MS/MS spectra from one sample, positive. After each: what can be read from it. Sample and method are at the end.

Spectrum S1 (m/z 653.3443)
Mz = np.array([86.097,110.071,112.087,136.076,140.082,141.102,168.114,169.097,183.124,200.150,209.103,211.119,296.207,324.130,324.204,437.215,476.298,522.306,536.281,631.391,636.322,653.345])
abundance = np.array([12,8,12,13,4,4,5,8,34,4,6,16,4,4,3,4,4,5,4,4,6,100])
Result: By mass alone: 169.097 C8H13N2O2+, 168.114 C8H14N3O+, 141.102 C7H13N2O+, 140.082 C6H10N3O+, 136.076 C8H10NO+, 112.087 C5H10N3+, 110.071 C5H8N3+, 86.097 C5H12N+. RT 3.4 min.

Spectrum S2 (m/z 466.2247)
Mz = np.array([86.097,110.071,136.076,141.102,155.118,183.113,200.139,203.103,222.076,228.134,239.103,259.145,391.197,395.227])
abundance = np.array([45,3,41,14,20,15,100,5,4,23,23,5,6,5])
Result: By mass alone: 155.118 C8H15N2O+, 141.102 C7H13N2O+, 136.076 C8H10NO+, 86.097 C5H12N+. RT 2.8 min.

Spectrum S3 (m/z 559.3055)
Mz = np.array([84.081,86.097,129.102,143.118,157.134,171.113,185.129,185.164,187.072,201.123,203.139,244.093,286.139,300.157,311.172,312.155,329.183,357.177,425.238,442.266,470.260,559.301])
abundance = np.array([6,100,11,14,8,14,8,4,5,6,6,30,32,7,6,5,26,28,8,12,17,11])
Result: By mass alone: 171.113 C8H15N2O2+, 157.134 C8H17N2O+, 143.118 C7H15N2O+, 129.102 C6H13N2O+, 86.097 C5H12N+, 84.081 C5H10N+. RT 3.4 min.

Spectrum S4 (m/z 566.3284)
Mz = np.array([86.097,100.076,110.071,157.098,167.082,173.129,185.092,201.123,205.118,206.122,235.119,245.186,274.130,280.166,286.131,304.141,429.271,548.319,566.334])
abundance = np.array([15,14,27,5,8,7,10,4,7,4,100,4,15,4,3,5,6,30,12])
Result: Mass differences fit H2O to 548.319. By mass alone: 173.129 C8H17N2O2+, 167.082 C8H11N2O2+, 110.071 C5H8N3+, 100.076 C5H10NO+, 86.097 C5H12N+. Tentative formulas, best first: C26H44N7O7+ 0.08. RT 3.5 min.

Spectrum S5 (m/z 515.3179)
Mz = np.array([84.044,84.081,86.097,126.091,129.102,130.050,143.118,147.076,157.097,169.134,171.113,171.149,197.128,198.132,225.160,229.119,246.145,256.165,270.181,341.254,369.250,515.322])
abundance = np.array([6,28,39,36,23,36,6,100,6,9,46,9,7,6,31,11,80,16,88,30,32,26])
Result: By mass alone: 171.149 C9H19N2O+, 171.113 C8H15N2O2+, 147.076 C5H11N2O3+, 130.050 C5H8NO3+, 129.102 C6H13N2O+, 126.091 C7H12NO+, 86.097 C5H12N+, 84.081 C5H10N+. RT 3.2 min.

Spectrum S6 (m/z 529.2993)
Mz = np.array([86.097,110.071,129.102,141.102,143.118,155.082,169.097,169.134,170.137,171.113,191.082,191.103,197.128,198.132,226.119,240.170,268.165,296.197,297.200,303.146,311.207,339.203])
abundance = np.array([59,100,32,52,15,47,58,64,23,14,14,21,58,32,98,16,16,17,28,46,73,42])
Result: By mass alone: 169.134 C9H17N2O+, 169.097 C8H13N2O2+, 155.082 C7H11N2O2+, 143.118 C7H15N2O+, 141.102 C7H13N2O+, 129.102 C6H13N2O+, 110.071 C5H8N3+, 86.097 C5H12N+. RT 3.0 min.

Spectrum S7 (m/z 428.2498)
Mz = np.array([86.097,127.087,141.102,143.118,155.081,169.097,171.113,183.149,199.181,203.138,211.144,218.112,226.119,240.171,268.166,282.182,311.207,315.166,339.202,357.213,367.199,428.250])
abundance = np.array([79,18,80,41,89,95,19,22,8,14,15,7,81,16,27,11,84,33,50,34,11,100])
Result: Fragment formulas: 311.207 C15H27N4O3+, 226.119 C10H16N3O3+, 169.097 C8H13N2O2+, 155.081 C7H11N2O2+. C19H34N5O6+; most likely C19H33N5O6 as [M+H]+. No structure assigned. RT 2.7 min.

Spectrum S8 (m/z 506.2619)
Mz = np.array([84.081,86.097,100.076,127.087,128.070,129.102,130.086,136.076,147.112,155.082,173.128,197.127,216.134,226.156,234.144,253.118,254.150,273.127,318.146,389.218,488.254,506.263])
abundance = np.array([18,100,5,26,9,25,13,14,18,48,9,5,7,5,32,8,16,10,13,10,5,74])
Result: By mass alone: 155.082 C7H11N2O2+, 147.112 C6H15N2O2+, 136.076 C8H10NO+, 130.086 C6H12NO2+, 129.102 C6H13N2O+, 127.087 C6H11N2O+, 86.097 C5H12N+, 84.081 C5H10N+. Tentative formulas, best first: C24H36N5O7+ 0.17. RT 2.9 min.

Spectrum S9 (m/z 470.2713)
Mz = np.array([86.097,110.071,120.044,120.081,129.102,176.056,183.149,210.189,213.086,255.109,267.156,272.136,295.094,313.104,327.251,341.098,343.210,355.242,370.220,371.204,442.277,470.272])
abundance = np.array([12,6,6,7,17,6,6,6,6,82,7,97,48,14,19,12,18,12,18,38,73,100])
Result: Mass differences fit CO to 442.277. By mass alone: 129.102 C6H13N2O+, 120.081 C8H10N+, 120.044 C7H6NO+, 110.071 C5H8N3+, 86.097 C5H12N+. RT 2.9 min.

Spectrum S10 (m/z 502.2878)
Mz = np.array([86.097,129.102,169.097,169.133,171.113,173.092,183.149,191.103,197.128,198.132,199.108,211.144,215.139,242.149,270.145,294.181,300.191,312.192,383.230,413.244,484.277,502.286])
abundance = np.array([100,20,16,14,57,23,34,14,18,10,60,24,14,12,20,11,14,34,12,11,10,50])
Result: Mass differences fit H2O to 484.277. By mass alone: 173.092 C7H13N2O3+, 171.113 C8H15N2O2+, 169.133 C9H17N2O+, 169.097 C8H13N2O2+, 129.102 C6H13N2O+, 86.097 C5H12N+. Tentative formulas, best first: C22H40N5O8+ 0.30. RT 2.8 min.

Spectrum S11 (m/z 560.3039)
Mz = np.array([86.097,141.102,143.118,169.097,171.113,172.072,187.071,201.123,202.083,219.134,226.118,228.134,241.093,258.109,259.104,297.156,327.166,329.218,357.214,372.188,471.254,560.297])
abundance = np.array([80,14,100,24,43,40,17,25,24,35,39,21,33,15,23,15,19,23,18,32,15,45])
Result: Fragment formulas: 143.118 C7H15N2O+, 86.097 C5H12N+. Best ion formula, uncertain: C23H42N7O9+. RT 3.0 min.

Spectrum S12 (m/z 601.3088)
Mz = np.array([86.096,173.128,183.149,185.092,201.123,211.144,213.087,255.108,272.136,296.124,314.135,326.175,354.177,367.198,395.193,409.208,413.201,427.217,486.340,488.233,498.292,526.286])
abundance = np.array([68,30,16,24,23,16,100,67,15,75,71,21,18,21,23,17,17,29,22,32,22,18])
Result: By mass alone: 173.128 C8H17N2O2+, 86.096 C5H12N+. RT 3.2 min.

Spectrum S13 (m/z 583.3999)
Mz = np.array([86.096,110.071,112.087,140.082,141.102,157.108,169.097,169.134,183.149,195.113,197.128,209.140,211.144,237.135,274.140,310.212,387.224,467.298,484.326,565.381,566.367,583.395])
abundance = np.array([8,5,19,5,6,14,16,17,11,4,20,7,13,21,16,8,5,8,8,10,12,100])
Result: By mass alone: 169.134 C9H17N2O+, 169.097 C8H13N2O2+, 157.108 C6H13N4O+, 140.082 C6H10N3O+, 112.087 C5H10N3+, 110.071 C5H8N3+, 86.096 C5H12N+. RT 3.4 min.

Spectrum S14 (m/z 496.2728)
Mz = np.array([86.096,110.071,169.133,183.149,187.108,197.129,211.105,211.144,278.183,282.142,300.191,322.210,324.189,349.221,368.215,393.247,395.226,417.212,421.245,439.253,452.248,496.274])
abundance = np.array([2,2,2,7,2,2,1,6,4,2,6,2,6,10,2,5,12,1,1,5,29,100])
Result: C21H39N5NaO7+; most likely C21H39N5O7 as [M+Na]+. No structure assigned. Another ion of the same compound would help confirm this. RT 3.5 min.

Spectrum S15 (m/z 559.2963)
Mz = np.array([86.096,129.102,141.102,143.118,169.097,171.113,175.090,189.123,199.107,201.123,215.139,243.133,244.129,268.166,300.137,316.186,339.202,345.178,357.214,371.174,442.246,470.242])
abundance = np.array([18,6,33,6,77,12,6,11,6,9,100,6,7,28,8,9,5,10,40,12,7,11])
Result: By mass alone: 171.113 C8H15N2O2+, 169.097 C8H13N2O2+, 143.118 C7H15N2O+, 141.102 C7H13N2O+, 129.102 C6H13N2O+, 86.096 C5H12N+. RT 3.0 min.

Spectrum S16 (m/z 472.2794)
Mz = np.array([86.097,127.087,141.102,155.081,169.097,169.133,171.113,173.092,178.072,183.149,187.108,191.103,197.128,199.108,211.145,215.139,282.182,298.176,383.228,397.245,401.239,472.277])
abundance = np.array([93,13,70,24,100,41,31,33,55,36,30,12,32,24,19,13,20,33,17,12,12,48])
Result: By mass alone: 173.092 C7H13N2O3+, 171.113 C8H15N2O2+, 169.133 C9H17N2O+, 169.097 C8H13N2O2+, 155.081 C7H11N2O2+, 141.102 C7H13N2O+, 127.087 C6H11N2O+, 86.097 C5H12N+. Tentative formulas, best first: C26H38N3O5+ 0.14. RT 2.7 min.

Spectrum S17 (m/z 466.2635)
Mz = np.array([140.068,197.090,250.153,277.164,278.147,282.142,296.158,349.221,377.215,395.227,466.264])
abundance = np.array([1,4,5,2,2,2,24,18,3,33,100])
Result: C20H37N5NaO6+; most likely C20H37N5O6 as [M+Na]+. No structure assigned. Another ion of the same compound would help confirm this. RT 3.0 min.

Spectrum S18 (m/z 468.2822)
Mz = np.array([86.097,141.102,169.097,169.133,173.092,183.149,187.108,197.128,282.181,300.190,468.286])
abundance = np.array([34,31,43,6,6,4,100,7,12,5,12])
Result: Fragments: 282.181 C14H24N3O3+, 197.128 C10H17N2O2+, 187.108 C8H15N2O3+, 169.097 C8H13N2O2+, 141.102 C7H13N2O+, 86.097 C5H12N+. C22H38N5O6+; most likely C22H37N5O6 as [M+H]+. No structure assigned. RT 3.0 min.
Candidates for C22H37N5O6 [M+H]+, with the chance of each: 0.10 CC=C1NC(=O)C(C(C)CC)NC(=O)C(C)(C)NC(=O)C(C(C)O)NC(=O)C(C)(C)NC1=O (in silico) | 0.03 CC(C)CC1NC(=O)C(C(C)O)NC(=O)C(C)(C)NC(=O)C(C)NC(=O)C2CCCN2C1=O (in silico) | 0.87 not listed

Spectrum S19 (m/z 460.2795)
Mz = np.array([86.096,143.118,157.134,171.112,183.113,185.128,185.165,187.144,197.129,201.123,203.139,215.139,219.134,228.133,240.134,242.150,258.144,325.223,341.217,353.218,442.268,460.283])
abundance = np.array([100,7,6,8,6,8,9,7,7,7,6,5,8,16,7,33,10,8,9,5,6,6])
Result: Best ion formula, uncertain: C21H44NNaO6P+. The call may need more than this one scan. RT 2.8 min.

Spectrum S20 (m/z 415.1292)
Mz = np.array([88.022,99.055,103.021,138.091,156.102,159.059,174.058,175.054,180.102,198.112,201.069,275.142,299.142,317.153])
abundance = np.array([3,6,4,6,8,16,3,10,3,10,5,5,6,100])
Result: Mass differences fit H3PO4 to 317.153. By mass alone: 156.102 C8H14NO2+, 138.091 C8H12NO+, 99.055 C4H7N2O+. RT 3.1 min.

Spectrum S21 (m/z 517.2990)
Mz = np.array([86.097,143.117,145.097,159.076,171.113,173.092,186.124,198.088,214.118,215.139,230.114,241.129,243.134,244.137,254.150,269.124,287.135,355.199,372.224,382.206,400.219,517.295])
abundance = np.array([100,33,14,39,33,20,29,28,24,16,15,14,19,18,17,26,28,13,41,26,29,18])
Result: By mass alone: 173.092 C7H13N2O3+, 171.113 C8H15N2O2+, 159.076 C6H11N2O3+, 145.097 C6H13N2O2+, 143.117 C7H15N2O+, 86.097 C5H12N+. RT 3.3 min.

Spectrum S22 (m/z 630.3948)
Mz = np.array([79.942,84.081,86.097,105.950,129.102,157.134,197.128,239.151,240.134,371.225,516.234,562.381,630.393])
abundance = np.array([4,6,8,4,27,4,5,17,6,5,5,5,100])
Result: By mass alone: 157.134 C8H17N2O+, 129.102 C6H13N2O+, 86.097 C5H12N+, 84.081 C5H10N+. RT 3.0 min.

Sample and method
Source: Escherichia coli
Instrument: Q Exactive
Preparation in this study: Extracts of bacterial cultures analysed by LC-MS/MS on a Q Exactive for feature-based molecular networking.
Strain: Nissle
Project: LC-MS viewer Example Data E. coli Nissel
Tags: LC-MS viewer, Feature-based Molecular Networking, Metabolomics, Test Data, KO Mutant, E. coli Nissel
Repository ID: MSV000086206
